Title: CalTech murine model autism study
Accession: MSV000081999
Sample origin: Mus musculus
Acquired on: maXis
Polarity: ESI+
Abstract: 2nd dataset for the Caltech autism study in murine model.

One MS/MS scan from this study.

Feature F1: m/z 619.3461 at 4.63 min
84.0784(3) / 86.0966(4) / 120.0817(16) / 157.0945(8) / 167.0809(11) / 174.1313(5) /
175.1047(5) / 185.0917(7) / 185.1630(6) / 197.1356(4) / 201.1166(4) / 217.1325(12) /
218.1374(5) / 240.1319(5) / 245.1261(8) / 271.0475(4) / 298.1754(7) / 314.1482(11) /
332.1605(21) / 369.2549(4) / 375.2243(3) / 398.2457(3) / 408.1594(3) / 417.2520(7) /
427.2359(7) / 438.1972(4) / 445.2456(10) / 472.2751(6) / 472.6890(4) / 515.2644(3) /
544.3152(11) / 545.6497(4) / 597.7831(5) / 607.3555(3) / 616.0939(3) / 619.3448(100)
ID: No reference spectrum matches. No confident formula. Neutral losses: C2H5NO2 to 544.3152. Small ions: 86.0966 C5H12N+.
